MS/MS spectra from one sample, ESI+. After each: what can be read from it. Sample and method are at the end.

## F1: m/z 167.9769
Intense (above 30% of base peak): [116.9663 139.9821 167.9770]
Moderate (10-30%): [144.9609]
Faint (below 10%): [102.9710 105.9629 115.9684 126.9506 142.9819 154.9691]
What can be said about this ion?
Reads as inorganic or metal-containing ion. (p = 0.80). It comes off at 194 s.

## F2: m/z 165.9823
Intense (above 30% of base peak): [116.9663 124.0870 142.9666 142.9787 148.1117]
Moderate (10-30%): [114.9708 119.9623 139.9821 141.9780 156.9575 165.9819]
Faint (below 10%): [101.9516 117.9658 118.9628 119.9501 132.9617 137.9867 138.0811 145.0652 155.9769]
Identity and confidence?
Reads as inorganic or metal-containing ion. (p = 0.80). It comes off at 209 s.

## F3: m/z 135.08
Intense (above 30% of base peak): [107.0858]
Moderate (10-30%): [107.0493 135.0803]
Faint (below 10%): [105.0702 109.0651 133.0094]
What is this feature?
Small ions: 107.0858 C8H11+, 107.0493 C7H7O+, 105.0702 C8H9+. No formula scored well. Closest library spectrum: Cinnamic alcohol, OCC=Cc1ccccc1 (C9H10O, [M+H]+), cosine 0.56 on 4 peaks; too weak to name it. It comes off at 232 s.

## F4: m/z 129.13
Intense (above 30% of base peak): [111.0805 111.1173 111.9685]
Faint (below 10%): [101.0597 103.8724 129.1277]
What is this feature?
No formula scored well. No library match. It comes off at 269 s.

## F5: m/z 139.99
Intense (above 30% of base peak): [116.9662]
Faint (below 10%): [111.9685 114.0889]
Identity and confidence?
Reads as inorganic or metal-containing ion. (p = 0.80). It comes off at 269 s.

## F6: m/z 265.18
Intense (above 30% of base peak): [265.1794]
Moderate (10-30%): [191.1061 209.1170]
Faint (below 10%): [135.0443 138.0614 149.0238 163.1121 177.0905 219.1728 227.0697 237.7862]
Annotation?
Small ions: 163.1121 C11H15O+. No formula scored well. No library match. It comes off at 283 s.

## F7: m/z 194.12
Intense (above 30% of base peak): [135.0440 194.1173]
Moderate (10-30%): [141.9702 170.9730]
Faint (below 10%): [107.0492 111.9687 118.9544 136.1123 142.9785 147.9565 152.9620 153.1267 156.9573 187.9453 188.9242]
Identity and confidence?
No formula scored well. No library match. It comes off at 290 s.

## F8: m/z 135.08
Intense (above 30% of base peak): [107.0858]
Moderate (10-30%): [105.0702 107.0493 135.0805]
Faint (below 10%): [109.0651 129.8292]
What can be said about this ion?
Small ions: 107.0858 C8H11+, 107.0493 C7H7O+, 105.0702 C8H9+. No formula scored well. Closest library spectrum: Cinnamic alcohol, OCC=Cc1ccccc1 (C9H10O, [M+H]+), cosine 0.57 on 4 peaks; too weak to name it. It comes off at 305 s.

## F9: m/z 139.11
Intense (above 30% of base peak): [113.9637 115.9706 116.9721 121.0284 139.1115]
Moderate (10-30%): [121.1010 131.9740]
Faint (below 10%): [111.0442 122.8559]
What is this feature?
Small ions: 121.1010 C9H13+. No formula scored well. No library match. It comes off at 305 s.

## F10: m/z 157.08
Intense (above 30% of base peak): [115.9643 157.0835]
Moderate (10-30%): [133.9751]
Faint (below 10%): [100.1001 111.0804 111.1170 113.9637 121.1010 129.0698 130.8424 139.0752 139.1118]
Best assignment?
No formula scored well. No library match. It comes off at 326 s.

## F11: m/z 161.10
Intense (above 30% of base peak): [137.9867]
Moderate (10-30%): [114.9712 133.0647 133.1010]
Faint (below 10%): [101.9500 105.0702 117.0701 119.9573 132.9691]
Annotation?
No formula scored well. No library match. It comes off at 329 s.

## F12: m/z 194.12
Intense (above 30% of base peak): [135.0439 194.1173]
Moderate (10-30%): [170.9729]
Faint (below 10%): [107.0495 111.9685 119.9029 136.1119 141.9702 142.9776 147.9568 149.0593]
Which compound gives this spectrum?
No formula scored well. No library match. It comes off at 332 s.

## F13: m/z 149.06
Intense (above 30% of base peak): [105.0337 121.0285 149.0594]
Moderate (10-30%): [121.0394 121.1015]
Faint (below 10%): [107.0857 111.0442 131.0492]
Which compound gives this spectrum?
No formula scored well. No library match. It comes off at 344 s.

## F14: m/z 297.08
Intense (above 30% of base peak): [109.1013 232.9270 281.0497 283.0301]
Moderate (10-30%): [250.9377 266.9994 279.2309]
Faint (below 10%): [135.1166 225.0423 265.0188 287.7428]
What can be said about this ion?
Small ions: 135.1166 C10H15+, 109.1013 C8H13+. No formula scored well. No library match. It comes off at 344 s.

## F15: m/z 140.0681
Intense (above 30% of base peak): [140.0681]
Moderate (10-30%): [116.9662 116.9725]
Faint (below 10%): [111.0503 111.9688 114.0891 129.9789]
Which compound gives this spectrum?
Reads as inorganic or metal-containing ion. (p = 0.80). It comes off at 351 s.

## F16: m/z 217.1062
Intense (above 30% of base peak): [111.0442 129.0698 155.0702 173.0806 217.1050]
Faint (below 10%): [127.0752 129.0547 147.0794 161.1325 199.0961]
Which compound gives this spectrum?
Small ions: 155.0702 C8H11O3+, 129.0698 C10H9+, 129.0547 C6H9O3+, 127.0752 C7H11O2+, 111.0442 C6H7O2+. No formula scored well. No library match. It comes off at 358 s.

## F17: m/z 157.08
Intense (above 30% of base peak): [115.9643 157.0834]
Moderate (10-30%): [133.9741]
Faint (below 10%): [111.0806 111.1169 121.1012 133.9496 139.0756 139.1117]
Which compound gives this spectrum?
No formula scored well. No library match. It comes off at 401 s.

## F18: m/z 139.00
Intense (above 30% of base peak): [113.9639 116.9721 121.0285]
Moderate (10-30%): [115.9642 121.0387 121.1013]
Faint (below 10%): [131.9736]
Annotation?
Reads as inorganic or metal-containing ion. (p = 0.80). It comes off at 431 s.

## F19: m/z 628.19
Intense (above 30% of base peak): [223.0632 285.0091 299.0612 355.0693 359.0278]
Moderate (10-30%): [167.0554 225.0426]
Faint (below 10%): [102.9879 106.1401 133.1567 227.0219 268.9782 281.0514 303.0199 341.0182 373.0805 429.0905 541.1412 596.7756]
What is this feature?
Reads as siloxane background ion. (p = 0.95). It comes off at 447 s.

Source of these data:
Mass spectrometer: qExactive
Run type: blank
Method: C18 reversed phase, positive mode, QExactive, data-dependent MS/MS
Study: Fermentation Festival Samples GNPS
Keywords: Fermentation
